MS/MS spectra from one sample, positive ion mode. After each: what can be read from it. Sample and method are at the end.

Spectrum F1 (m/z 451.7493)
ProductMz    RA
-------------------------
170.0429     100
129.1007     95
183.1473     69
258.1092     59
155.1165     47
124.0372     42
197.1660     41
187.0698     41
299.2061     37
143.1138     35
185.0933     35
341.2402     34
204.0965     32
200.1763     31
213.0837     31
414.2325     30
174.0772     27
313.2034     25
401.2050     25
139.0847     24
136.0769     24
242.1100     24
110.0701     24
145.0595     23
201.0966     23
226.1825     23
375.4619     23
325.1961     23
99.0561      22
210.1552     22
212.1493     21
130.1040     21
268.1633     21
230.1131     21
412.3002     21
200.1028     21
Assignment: Small ions: 145.0595 C5H9N2O3+, 99.0561 C4H7N2O+. Formula: undetermined. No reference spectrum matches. Eluted at 2.8 min.

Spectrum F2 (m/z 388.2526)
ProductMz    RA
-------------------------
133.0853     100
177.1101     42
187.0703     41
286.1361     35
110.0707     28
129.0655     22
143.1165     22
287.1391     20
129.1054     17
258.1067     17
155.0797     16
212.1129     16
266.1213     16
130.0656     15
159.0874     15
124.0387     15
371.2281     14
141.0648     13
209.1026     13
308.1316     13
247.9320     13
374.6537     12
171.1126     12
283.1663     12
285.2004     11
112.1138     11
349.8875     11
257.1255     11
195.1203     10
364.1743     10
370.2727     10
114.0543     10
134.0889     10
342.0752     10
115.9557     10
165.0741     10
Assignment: Mass differences fit NH3 to 371.2281. Ion formula probably C16H38NO9+. This scan alone may not settle the call. Much of the strong signal is not assigned to this ion. Eluted at 3.0 min.

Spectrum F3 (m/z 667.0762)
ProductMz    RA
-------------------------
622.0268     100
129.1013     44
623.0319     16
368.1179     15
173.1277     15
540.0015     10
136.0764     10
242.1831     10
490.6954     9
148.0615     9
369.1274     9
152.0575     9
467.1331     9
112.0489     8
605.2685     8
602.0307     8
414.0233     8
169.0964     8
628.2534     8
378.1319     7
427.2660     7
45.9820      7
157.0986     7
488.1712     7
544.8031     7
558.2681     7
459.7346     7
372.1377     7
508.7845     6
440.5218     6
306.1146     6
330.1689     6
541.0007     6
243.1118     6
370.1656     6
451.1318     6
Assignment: Small ions: 136.0764 C8H10NO+, 112.0489 C4H6N3O+. Formula: undetermined. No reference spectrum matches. Eluted at 3.1 min.

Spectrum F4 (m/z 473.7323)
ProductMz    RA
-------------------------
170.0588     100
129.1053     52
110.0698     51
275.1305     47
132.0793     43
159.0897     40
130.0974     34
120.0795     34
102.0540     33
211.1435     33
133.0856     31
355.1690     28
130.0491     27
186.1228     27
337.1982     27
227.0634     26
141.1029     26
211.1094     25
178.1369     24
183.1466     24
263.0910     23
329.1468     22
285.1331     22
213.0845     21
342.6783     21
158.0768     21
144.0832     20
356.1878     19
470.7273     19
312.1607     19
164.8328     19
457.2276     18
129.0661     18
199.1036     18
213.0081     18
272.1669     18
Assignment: Small ions: 141.1029 C7H13N2O+, 102.0540 C4H8NO2+. Formula: undetermined. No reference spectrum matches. Eluted at 3.2 min.

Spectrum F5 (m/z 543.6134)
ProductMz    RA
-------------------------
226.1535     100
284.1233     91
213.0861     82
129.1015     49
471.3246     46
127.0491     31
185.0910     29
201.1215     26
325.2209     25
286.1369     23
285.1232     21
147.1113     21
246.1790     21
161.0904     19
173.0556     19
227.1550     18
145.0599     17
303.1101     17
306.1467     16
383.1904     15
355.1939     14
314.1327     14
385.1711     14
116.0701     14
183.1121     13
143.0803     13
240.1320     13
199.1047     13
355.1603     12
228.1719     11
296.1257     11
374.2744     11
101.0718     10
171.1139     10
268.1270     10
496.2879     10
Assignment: Small ions: 161.0904 C6H13N2O3+, 147.1113 C6H15N2O2+, 116.0701 C5H10NO2+, 101.0718 C4H9N2O+. Formula: undetermined. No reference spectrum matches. Eluted at 3.4 min.

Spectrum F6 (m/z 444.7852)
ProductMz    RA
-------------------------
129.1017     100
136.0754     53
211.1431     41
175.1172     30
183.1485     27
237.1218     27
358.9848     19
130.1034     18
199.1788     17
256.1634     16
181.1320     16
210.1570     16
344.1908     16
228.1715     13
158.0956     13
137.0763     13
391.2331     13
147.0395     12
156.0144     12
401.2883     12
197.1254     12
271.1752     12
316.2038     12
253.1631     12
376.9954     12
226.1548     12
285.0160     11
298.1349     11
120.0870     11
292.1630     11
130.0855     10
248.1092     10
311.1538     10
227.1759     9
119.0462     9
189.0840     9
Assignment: Small ions: 158.0956 C11H12N+. Formula: undetermined. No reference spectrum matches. Eluted at 3.6 min.

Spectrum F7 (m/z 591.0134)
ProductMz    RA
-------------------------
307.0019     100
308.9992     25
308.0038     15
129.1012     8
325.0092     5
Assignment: The ion is C20H18Cl2N8NaO4S2+. Eluted at 3.6 min.

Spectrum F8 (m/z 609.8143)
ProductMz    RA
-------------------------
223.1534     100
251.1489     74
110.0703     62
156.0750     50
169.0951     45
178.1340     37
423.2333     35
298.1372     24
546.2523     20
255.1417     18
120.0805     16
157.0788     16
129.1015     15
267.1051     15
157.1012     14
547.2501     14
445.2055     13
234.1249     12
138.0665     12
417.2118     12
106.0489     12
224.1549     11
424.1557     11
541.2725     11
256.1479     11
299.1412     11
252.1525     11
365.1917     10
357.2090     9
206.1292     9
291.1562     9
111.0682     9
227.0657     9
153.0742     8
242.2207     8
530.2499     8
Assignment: Small ions: 157.1012 C12H13+, 120.0805 C8H10N+, 106.0489 C3H8NO3+. Possible markers: 120.0805 (phenylalanine immonium). Formula: undetermined. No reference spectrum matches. Eluted at 3.7 min.

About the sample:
Species: Homo sapiens
Instrument: maXis
Study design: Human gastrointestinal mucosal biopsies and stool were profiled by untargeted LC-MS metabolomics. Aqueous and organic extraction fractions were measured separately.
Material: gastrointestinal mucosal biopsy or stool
Method: aqueous extract, maXis
Data set: Human dataset
Repository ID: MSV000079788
